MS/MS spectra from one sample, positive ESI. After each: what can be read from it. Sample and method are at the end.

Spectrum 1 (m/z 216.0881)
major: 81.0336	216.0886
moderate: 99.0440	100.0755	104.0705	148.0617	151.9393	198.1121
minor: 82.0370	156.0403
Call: Tentatively kinetin, c1coc(CNc2[nH]cnc3ncnc2-3)c1 (C10H9N5O, [M+H]+). (p = 0.70). It comes off at 1.0 min.
Annotated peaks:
216.0886 C10H10N5O+ precursor
148.0617 C6H6N5+ (loss of C4H4O)
81.0336 C5H5O+ (loss of C5H5N5)
Candidates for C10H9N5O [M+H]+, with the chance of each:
kinetin, c1coc(CNc2[nH]cnc3ncnc2-3)c1: 0.70
N-(furan-2-ylmethyl)-1H-pyrazolo[5,4-d]pyrimidin-4-amine, c1coc(CN=c2ncnc3[nH][nH]cc2-3)c1: 0.07
none of these: 0.23

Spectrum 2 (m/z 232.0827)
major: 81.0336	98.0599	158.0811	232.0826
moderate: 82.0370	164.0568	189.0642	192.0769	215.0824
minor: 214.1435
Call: [M+H]+ of C10H9N5O2; a weak lead is N2-(Furan-2-yl)methyl-guanine, O=c1[nH]c(NCc2ccco2)nc2nc[nH]c12 or something close to it. (p = 0.62). It comes off at 1.0 min.
Annotated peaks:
232.0826 C10H10N5O2+ precursor
192.0769 C9H10N3O2+ (loss of CN2)
164.0568 C6H6N5O+ (loss of C4H4O)
81.0336 C5H5O+ (loss of C5H5N5O)
Candidates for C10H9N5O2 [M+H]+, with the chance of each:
N2-(Furan-2-yl)methyl-guanine, O=c1[nH]c(NCc2ccco2)nc2nc[nH]c12: 0.49
6-(furan-2-ylmethoxy)-7H-purin-2-amine, Nc1nc(OCc2ccco2)c2[nH]cnc2n1: 0.19
6-(furan-2-ylmethylamino)-7,9-dihydropurin-8-one, O=c1[nH]c2ncnc(NCc3ccco3)c2[nH]1: 0.03
2-amino-9-(furan-2-ylmethyl)-1H-purin-6-one, Nc1nc2c(ncn2Cc2ccco2)c(=O)[nH]1: 0.03
none of these: 0.26

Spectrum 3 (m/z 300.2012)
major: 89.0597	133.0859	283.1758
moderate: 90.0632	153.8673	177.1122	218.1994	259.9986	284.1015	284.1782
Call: [M+NH4]+ of C12H26O7, probably Hexaethylene glycol, OCCOCCOCCOCCOCCOCCO. Class: Organooxygen compounds. (p = 0.71). It comes off at 1.1 min.
Annotated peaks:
283.1758 C12H27O7+ (loss of NH3)
133.0859 C6H13O3+ (piece *CCOCCOCCO)
89.0597 C4H9O2+ (piece *CCOCCO)
Candidates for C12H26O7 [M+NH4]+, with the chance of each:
Hexaethylene glycol, OCCOCCOCCOCCOCCOCCO: 0.71
none of these: 0.29

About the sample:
Species: Homo sapiens
Mass spectrometer: Q Exactive
Extract: methanol, then water/methanol 4:1
Material: sputum
Method: HILIC positive DDA Q Exactive
Treatment: tobramycin
Clinical group: cystic fibrosis
Aspergillus reads: present
Title: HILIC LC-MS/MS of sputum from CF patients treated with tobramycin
Tags: Cystic fibrosis, HILIC, Sputum
